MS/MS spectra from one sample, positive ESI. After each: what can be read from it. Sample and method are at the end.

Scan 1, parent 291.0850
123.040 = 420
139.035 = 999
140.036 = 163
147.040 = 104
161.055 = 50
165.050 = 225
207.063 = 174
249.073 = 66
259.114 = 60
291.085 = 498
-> The ion is C15H15O6+. A better scan would help confirm this. Some main peaks are unassigned, so the spectrum may be mixed. Retention time: 2.1 min.

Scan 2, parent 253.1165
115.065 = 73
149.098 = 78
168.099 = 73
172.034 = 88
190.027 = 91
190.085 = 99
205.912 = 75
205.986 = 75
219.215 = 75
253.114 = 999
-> Ion formula probably C12H17N2O4+. A better scan would help confirm this. Retention time: 0.8 min.

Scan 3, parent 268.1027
97.027 = 45
133.049 = 39
136.057 = 999
137.043 = 97
137.069 = 44 [C7H9N2O+ (loss of C3H5N3O3)]
187.046 = 35
195.050 = 66 [C7H7N4O3+ (loss of C3H7NO)]
203.133 = 37
223.060 = 41
268.102 = 491 [C10H14N5O4+ (precursor)]
-> [M+H]+ of C10H13N5O4; a weak lead is Adenosine, Nc1ncnc2c1ncn2C1OC(CO)C(O)C1O or something close to it. Retention time: 0.4 min.
Ranked candidates for C10H13N5O4 [M+H]+: 49% Adenosine, Nc1ncnc2c1ncn2C1OC(CO)C(O)C1O; 4% 5-[(6-aminopurin-9-yl)methyl]oxolane-2,3,4-triol, Nc1ncnc2c1ncn2CC1OC(O)C(O)C1O; 47% none of these

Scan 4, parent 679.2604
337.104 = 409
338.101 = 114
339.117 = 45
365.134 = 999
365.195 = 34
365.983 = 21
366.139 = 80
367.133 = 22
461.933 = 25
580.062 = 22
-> Tentative formulas, best first: C33H43O15+ (score 0.46, explains 67%). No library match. Retention time: 0.1 min.

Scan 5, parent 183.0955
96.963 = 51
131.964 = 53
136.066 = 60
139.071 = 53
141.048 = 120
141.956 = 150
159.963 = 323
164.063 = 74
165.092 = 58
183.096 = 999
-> Reads as inorganic or metal-containing ion. A better scan would help confirm this. Retention time: 1.4 min.

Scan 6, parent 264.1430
132.096 = 439
175.082 = 105
182.118 = 92 [C10H16NO2+ (loss of CH6O4)]
200.126 = 465 [C10H18NO3+ (loss of CH2O2 + H2O)]
218.127 = 102
219.139 = 135
228.116 = 211
246.132 = 999 [C11H20NO5+ (loss of H2O)]
247.139 = 171
264.142 = 218 [C11H22NO6+ (precursor)]
-> Ion formula probably C11H22NO6+. A better scan would help confirm this. Retention time: 0.4 min.

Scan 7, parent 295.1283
120.076 = 398
130.043 = 115
149.058 = 70 [C9H9O2+ (loss of C5H10N2O3)]
166.082 = 999
167.087 = 210
181.051 = 62
232.097 = 59 [C13H14NO3+ (loss of CH5NO2)]
237.104 = 65
278.100 = 195 [C14H16NO5+ (loss of NH3)]
295.125 = 367 [C14H19N2O5+ (precursor)]
-> [M+H]+ of C14H18N2O5; best candidate, uncertain: Glutamylphenylalanine, NC(CCC(=O)NC(Cc1ccccc1)C(=O)O)C(=O)O. Retention time: 2.0 min.
Ranked candidates for C14H18N2O5 [M+H]+: 58% Glutamylphenylalanine, NC(CCC(=O)NC(Cc1ccccc1)C(=O)O)C(=O)O; 42% none of these

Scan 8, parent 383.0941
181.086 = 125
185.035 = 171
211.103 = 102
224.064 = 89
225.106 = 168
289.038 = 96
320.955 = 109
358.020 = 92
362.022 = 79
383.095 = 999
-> Ion formula probably C15H20NaO10+. A better scan would help confirm this. Retention time: 1.7 min.

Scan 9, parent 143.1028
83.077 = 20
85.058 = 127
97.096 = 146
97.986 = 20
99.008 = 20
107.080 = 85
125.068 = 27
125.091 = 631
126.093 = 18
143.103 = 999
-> Ion formula probably C6H16NaO2+. Another ion of the same compound would help confirm this. Retention time: 1.4 min.

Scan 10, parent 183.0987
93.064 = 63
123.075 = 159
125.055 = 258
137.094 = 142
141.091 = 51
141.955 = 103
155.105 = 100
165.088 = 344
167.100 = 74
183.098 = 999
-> Ion formula probably C8H16NaO3+. Another ion of the same compound would help confirm this. Retention time: 2.1 min.

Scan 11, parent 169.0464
95.048 = 30
109.020 = 21
111.001 = 20
123.062 = 22
126.026 = 138
141.051 = 299 [C5H10NaO3+ (loss of CO)]
151.072 = 21
154.021 = 44
160.055 = 55
169.046 = 999 [C6H10NaO4+ (precursor)]
-> Ion formula probably C6H10NaO4+. A better scan would help confirm this. Retention time: 2.1 min.

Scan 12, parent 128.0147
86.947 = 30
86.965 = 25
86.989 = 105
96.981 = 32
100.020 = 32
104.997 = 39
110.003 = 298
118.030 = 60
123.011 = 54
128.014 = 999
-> The ion is C5H6NOS+. Retention time: 0.2 min.

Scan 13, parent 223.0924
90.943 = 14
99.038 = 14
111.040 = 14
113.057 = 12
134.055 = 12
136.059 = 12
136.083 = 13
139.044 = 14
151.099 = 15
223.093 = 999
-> Ion formula probably C10H16NaO4+. A better scan would help confirm this. Retention time: 2.1 min.

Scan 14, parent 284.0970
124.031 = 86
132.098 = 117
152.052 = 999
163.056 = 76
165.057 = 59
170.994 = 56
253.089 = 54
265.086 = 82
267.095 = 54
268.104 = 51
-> Ion C10H14N5O5+, likely [M+H]+ of C10H13N5O5; structure open. A better scan would help confirm this. Retention time: 0.4 min.

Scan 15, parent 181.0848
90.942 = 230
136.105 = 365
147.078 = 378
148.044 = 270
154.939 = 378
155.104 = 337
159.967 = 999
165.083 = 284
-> Reads as inorganic or metal-containing ion. A better scan would help confirm this. Retention time: 1.8 min.

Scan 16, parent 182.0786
119.044 = 87
123.040 = 116 [C5H8NaO2+ (loss of C2H5NO)]
124.042 = 21
136.072 = 999 [C6H11NNaO+ (loss of CH2O2)]
137.076 = 35
147.040 = 71
159.963 = 22
165.052 = 989 [C7H10NaO3+ (loss of NH3)]
166.055 = 64
182.078 = 645 [C7H13NNaO3+ (precursor)]
-> Ion formula probably C7H13NNaO3+. A better scan would help confirm this. Retention time: 0.4 min.

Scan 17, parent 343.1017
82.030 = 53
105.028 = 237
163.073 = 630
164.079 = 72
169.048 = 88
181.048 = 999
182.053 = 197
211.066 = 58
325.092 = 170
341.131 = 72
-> Precursor loses H2O to 325.092, C6H10O5 to 181.048. Tentative formulas, best first: C14H14F3N4O3+ (score 0.25, explains 89%); C9H20N4O8P+ (score 0.19, explains 89%). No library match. Retention time: 2.1 min.

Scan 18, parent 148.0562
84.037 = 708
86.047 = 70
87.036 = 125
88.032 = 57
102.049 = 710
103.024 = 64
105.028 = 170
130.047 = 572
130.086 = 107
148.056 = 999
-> Ion formula probably C3H11NNaO4+. Another ion of the same compound would help confirm this. Retention time: 0.3 min.

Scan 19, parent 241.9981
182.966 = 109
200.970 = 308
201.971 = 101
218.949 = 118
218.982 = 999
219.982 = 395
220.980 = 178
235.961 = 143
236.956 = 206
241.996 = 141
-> Reads as inorganic or metal-containing ion. Retention time: 0.2 min.

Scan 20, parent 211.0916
105.029 = 213
106.031 = 62
118.935 = 45
130.063 = 38
149.056 = 999 [C7H10NaO2+ (loss of C2H6O2)]
150.061 = 132
156.075 = 43
174.042 = 37
187.011 = 54
192.920 = 48
-> Ion formula probably C9H16NaO4+. A better scan would help confirm this. Retention time: 0.8 min.

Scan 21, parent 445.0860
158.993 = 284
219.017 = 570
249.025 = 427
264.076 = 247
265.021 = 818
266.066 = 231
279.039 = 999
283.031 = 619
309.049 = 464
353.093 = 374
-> Reads as metal adduct ion. Retention time: 0.2 min.

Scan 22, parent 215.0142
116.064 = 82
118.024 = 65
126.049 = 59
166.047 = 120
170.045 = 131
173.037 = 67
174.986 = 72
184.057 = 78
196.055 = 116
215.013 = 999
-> Ion formula probably C6H8NaO7+. Another ion of the same compound would help confirm this. Retention time: 0.3 min.

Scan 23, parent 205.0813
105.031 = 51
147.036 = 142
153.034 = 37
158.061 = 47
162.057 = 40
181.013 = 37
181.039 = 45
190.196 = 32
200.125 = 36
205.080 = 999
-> Ion formula probably C10H14NaO3+. A better scan would help confirm this. Retention time: 2.0 min.

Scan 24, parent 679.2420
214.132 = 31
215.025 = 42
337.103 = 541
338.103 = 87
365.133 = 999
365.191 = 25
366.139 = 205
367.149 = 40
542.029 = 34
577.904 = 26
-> Ion formula probably C35H35N8O5S+. A better scan would help confirm this. Retention time: 1.2 min.
Ranked candidates for C35H34N8O5S [M+H]+: 19% [C-]#[N+]C(=Cc1cc2c(s1)-c1ccc(N(C)CCOC(=O)NCc3ccc(COc4nc(N)nc5nc[nH]c45)cc3)cc1C2(C)C)C(=O)OC; 8% COC(=O)C(C#N)=Cc1cc2c(s1)-c1ccc(N(C)CCOC(=O)NCc3ccc(COc4nc(N)nc5nc[nH]c45)cc3)cc1C2(C)C; 73% none of these

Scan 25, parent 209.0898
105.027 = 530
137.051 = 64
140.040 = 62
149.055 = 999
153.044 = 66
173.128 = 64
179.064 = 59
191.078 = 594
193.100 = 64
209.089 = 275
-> Ion formula probably C10H13N2O3+. A better scan would help confirm this. Some main peaks are unassigned, so the spectrum may be mixed. Retention time: 0.7 min.

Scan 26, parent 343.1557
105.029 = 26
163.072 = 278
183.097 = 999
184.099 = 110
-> Ion formula probably C20H23O5+. A better scan would help confirm this. Some main peaks are unassigned, so the spectrum may be mixed. Retention time: 1.5 min.

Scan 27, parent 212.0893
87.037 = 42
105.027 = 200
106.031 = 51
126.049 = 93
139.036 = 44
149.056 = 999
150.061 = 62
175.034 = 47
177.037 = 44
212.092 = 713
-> Ion C10H14NO4+, likely [M+NH4]+ of C10H10O4; structure open. Some main peaks are unassigned, so the spectrum may be mixed. Retention time: 0.5 min.

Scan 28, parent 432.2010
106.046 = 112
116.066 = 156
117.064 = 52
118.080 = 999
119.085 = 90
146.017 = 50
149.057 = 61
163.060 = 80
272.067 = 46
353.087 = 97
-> Ion formula probably C23H30NO7+. A better scan would help confirm this. Some main peaks are unassigned, so the spectrum may be mixed. Retention time: 0.3 min.

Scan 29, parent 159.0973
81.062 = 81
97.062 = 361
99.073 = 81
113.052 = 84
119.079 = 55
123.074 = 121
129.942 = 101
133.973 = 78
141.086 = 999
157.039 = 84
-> Precursor loses H2O to 141.086. Low-mass fragments fit 119.079 C4H11N2O2+. No confident formula. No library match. Retention time: 1.7 min.

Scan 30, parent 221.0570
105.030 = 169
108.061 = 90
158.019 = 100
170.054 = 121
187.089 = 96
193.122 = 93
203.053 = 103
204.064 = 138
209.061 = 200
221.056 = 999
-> The ion is C10H10ClN4+. A better scan would help confirm this. Retention time: 1.3 min.

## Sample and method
Organism or sample type: Homo sapiens
Acquired on: maXis
Material: skin
Clinical group: healthy
Title: DrugMetabolism
Repository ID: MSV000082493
